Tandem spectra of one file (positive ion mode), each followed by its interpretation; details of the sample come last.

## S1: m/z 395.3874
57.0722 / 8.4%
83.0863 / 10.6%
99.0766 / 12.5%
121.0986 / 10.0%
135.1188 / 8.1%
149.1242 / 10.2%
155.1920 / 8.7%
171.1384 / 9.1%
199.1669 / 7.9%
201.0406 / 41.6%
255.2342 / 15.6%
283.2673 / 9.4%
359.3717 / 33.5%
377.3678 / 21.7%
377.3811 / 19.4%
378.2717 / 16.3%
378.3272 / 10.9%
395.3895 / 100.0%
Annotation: Tentative composition C26H51O2+. Retention 3.8 min.

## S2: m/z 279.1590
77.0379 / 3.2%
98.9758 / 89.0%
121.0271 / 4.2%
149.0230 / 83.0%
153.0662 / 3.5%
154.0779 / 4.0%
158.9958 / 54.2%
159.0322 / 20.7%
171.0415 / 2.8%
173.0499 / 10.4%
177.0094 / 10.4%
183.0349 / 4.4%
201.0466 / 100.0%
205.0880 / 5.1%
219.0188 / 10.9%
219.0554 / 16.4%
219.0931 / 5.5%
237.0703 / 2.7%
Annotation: Probably not a sample metabolite as such: calcium adduct ion, CaC10H27N2O4+. Estimated probability 0.73. Retention 4.1 min.

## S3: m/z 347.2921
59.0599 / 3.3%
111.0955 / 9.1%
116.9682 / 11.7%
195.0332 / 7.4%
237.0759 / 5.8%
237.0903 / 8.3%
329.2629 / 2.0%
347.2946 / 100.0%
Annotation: Tentative composition C21H40NaO2+. Another ion of the same compound would help confirm this. Retention 4.2 min.

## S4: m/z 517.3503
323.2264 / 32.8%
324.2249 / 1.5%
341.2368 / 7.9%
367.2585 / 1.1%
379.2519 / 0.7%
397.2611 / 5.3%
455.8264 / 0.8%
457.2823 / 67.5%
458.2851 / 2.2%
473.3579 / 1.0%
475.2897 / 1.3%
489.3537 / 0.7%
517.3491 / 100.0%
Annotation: The ion is C29H50NaO6+. Another ion of the same compound would help confirm this. Some main peaks are unassigned, so the spectrum may be mixed. Retention 3.9 min.

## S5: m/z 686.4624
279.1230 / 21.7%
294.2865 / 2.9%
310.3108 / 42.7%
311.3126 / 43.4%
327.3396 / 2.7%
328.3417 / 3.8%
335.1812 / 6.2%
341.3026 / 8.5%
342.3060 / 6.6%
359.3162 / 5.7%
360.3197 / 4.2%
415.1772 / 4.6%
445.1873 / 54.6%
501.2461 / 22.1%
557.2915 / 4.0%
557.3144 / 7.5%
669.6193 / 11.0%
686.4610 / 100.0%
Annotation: Tentative composition C40H64NO8+. A better scan would help confirm this. Estimated probability 0.75. Retention 3.7 min.
Assigned peaks: 279.1230 C15H19O5+; 310.3108 C20H40NO+; 335.1812 C26H23+; 359.3162 C21H43O4+; 415.1772 C23H27O7+; 445.1873 C24H29O8+; 501.2461 C28H37O8+; 557.3144 C32H45O8+; 686.4610 C40H64NO8+ (precursor)

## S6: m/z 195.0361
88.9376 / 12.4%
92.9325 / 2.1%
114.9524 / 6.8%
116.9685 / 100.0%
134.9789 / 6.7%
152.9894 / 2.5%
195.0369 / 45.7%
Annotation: Likely inorganic or metal-containing ion. Estimated probability 0.80. Retention 4.1 min.

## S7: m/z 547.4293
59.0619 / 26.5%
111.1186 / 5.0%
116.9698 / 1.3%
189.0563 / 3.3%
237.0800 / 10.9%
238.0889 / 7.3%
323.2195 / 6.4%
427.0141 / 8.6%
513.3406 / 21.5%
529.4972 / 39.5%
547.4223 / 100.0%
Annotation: Fragments with one fitting formula: 111.1186 C8H15+, 59.0619 C2H7N2+. Retention 3.7 min.

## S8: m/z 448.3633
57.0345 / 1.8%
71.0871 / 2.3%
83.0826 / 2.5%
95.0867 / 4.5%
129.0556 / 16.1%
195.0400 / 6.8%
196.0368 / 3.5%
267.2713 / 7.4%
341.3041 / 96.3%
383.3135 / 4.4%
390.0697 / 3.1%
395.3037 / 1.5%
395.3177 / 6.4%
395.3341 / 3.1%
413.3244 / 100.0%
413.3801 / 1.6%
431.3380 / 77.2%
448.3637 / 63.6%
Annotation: Tentative composition C24H50NO6+. Retention 3.7 min.
Assigned peaks: 95.0867 C7H11+; 129.0556 C6H9O3+; 267.2713 C18H35O+; 341.3041 C21H41O3+; 395.3177 C24H43O4+ (loss of 2 H2O + NH3); 413.3244 C24H45O5+ (loss of H2O + NH3); 431.3380 C24H47O6+ (loss of NH3); 448.3637 C24H50NO6+ (precursor)

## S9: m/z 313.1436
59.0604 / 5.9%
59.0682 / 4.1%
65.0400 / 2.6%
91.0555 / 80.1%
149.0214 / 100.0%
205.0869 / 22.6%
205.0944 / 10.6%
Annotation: Fragments with one fitting formula: 91.0555 C7H7+, 59.0604 C2H7N2+. Commonly read as 91.0555 (benzyl or tropylium), though other structures fit. Retention 4.2 min.

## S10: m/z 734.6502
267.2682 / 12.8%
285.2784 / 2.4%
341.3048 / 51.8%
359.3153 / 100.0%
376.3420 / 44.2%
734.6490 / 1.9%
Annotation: Tentatively the lipid MG 18:0 (C21H42O4, [2M+NH4]+). Another ion of the same compound would help confirm this. Estimated probability 0.70. Retention 3.8 min.
Assigned peaks: 267.2682 C18H35O+; 341.3048 C21H41O3+; 359.3153 C21H43O4+; 376.3420 C21H46NO4+; 734.6490 C42H88NO8+ (precursor)

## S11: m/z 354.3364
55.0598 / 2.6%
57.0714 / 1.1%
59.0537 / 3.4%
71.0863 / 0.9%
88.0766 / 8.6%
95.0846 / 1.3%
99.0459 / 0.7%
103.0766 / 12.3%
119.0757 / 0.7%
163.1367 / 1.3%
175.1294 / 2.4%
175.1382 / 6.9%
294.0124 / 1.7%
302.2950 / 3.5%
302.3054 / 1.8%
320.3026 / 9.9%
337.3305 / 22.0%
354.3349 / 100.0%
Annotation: The ion is C22H44NO2+. A better scan would help confirm this. Retention 4.2 min.

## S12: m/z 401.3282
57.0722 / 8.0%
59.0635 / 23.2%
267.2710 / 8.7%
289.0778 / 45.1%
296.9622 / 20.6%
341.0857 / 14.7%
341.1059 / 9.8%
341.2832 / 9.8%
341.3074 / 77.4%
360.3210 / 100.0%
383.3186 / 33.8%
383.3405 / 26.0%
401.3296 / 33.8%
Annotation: Tentative composition C23H45O5+. A better scan would help confirm this. Retention 4.2 min.

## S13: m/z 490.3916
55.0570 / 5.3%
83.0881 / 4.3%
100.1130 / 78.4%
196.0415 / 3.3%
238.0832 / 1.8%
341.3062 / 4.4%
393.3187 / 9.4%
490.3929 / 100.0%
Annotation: C30H52NO4+; most likely C30H51NO4 as [M+H]+. No structure assigned. Class: Steroids and steroid derivatives. A better scan would help confirm this. Estimated probability 0.72. Retention 4.2 min.
Assigned peaks: 100.1130 C6H14N+; 341.3062 C21H41O3+; 393.3187 C28H41O+ (loss of C2H11NO3); 490.3929 C30H52NO4+ (precursor)

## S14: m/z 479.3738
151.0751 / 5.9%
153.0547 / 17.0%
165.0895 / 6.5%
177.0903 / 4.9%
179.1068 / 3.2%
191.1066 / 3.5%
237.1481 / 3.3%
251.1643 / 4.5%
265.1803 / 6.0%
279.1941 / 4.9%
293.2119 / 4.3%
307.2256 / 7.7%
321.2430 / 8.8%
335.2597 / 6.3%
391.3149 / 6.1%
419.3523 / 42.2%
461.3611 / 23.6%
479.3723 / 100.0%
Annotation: C29H51O5+; most likely C29H50O5 as [M+H]+. No structure assigned. Estimated probability 0.83. Retention 4.2 min.
Assigned peaks: 151.0751 C9H11O2+; 153.0547 C8H9O3+; 177.0903 C11H13O2+; 179.1068 C11H15O2+; 191.1066 C12H15O2+; 237.1481 C14H21O3+; 251.1643 C15H23O3+; 265.1803 C16H25O3+; 279.1941 C17H27O3+; 293.2119 C18H29O3+; 307.2256 C19H31O3+; 321.2430 C20H33O3+; 335.2597 C21H35O3+; 419.3523 C27H47O3+ (loss of C2H4O2); 461.3611 C29H49O4+ (loss of H2O); 479.3723 C29H51O5+ (precursor)

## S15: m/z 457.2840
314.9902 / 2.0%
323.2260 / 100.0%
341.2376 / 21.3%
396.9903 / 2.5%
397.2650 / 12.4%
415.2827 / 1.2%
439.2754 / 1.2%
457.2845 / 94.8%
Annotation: Formula candidates: C30H37N2O2+ (82% of fragment height). Top candidate: [M+H]+ of C30H36N2O2. Precursor loses C2H4O2 to 397.2650. Retention 3.9 min.

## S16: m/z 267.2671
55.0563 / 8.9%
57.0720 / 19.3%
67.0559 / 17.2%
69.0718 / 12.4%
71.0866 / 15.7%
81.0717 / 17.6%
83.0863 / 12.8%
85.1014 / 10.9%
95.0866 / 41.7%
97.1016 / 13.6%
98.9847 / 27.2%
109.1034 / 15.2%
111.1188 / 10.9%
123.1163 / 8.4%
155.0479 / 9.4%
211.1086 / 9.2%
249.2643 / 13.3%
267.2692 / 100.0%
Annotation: The ion is C18H35O+. A better scan would help confirm this. Retention 3.8 min.

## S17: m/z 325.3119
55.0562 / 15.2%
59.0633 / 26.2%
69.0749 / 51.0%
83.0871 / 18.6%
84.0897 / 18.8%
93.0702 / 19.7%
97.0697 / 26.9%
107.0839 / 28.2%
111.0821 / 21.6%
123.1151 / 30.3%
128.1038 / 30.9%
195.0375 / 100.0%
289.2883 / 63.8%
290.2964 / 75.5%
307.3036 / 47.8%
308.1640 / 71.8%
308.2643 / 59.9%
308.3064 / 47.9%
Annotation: Tentative composition C21H41O2+. A better scan would help confirm this. Retention 4.2 min.

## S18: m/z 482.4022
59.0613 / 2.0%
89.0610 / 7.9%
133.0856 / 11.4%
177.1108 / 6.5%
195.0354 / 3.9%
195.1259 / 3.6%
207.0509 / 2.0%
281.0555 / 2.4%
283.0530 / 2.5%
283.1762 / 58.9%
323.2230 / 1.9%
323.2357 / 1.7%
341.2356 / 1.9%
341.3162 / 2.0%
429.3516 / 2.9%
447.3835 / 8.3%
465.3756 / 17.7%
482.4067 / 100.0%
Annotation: C25H56NO7+; most likely C25H52O7 as [M+NH4]+. No structure assigned. A better scan would help confirm this. Estimated probability 0.89. Retention 4.1 min.
Assigned peaks: 283.1762 C12H27O7+; 482.4067 C25H56NO7+ (precursor)
Ranked candidates for C25H52O7 [M+NH4]+: 0.21 CCCCCCCCCCCCCOCCOCCOCCOCCOCCOCCO; 0.07 CCCCCCCCCCCC(C)OCCOCCOCCOCCOCCOCCO (in silico); 0.72 not listed

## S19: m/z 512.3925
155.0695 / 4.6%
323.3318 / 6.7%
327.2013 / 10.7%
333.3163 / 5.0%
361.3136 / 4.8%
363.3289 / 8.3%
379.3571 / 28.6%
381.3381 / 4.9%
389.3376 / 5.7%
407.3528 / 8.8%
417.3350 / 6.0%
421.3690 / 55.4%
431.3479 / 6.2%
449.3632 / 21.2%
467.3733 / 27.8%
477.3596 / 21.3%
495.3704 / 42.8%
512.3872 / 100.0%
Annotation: Formula candidates: C29H54NO6+ (88% of fragment height). Assuming C29H54NO6+: fragment formulas: 495.3704 C29H51O6+, 477.3596 C29H49O5+, 467.3733 C28H51O5+, 449.3632 C28H49O4+, 421.3690 C27H49O3+, 417.3350 C27H45O3+, 407.3528 C26H47O3+, 381.3381 C24H45O3+, 379.3571 C25H47O2+, 363.3289 C24H43O2+, 361.3136 C24H41O2+, 333.3163 C23H41O+, 323.3318 C22H43O+, 155.0695 C8H11O3+. Precursor loses NH3 to 495.3704, H2O + NH3 to 477.3596, CH3NO to 467.3733. Retention 4.0 min.

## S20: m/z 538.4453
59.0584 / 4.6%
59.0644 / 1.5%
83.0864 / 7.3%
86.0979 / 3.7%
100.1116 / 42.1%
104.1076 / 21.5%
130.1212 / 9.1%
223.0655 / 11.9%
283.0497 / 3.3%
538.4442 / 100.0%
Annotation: Fragments with one fitting formula: 104.1076 C5H14NO+, 100.1116 C6H14N+, 86.0979 C5H12N+, 83.0864 C6H11+. Commonly read as 104.1076 (choline), though other structures fit. Retention 4.1 min.

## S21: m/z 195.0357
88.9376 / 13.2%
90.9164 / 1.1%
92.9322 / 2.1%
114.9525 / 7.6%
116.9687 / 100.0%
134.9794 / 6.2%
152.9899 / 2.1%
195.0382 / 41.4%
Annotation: Likely inorganic or metal-containing ion. Estimated probability 0.80. Retention 3.6 min.

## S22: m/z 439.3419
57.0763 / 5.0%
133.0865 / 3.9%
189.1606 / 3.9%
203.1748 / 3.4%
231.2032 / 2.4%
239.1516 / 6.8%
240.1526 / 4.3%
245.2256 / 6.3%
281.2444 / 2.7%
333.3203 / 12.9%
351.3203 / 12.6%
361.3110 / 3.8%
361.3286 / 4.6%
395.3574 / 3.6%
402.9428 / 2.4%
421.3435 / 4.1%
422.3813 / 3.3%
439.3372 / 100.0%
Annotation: Not annotated. Retention 4.1 min.

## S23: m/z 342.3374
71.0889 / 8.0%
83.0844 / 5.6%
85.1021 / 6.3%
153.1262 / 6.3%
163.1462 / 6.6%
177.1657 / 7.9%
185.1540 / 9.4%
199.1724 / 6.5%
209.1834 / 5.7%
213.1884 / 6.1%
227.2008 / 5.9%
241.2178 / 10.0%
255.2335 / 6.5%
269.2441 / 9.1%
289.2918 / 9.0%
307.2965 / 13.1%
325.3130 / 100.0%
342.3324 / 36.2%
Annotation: Tentative composition C21H44NO2+. Estimated probability 0.80. Retention 4.2 min.
Assigned peaks: 85.1021 C6H13+; 177.1657 C13H21+; 185.1540 C11H21O2+; 227.2008 C14H27O2+; 241.2178 C15H29O2+; 255.2335 C16H31O2+ (loss of C5H13N); 289.2918 C21H37+ (loss of 2 H2O + NH3); 325.3130 C21H41O2+ (loss of NH3)

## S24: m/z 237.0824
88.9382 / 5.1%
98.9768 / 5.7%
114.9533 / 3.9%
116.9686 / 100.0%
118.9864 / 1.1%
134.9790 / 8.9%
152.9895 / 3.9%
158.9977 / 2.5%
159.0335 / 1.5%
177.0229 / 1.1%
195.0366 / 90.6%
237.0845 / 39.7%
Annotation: Probably not a sample metabolite as such: calcium adduct ion, CaC8H21O3S+. Estimated probability 0.93. Retention 4.0 min.

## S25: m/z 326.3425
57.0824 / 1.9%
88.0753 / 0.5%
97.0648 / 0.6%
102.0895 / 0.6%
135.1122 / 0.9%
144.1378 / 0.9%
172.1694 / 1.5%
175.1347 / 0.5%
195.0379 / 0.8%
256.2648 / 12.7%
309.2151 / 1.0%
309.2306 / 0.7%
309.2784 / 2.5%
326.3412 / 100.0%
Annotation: Likely amylamine-C16:0, CCCCCCCCCCCCCCCC(=O)NCCCCC or a close isomer (C21H43NO, [M+H]+). Estimated probability 0.73. Retention 4.2 min.
Assigned peaks: 88.0753 C4H10NO+; 97.0648 C6H9O+; 144.1378 C8H18NO+; 172.1694 C10H22NO+; 256.2648 C16H34NO+ (loss of C5H10); 326.3412 C21H44NO+ (precursor)
Ranked candidates for C21H43NO [M+H]+: 0.10 N-undecyldecanamide, CCCCCCCCCCCNC(=O)CCCCCCCCC; 0.08 amylamine-C16:0, CCCCCCCCCCCCCCCC(=O)NCCCCC; 0.08 N-(3-methylbutyl)hexadecanamide, CCCCCCCCCCCCCCCC(=O)NCCC(C)C; 0.74 not listed

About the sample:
Species: Homo sapiens
Sample: method: positive mode QTOF; material: fasted plasma; clinical group: bipolar disorder
Dataset: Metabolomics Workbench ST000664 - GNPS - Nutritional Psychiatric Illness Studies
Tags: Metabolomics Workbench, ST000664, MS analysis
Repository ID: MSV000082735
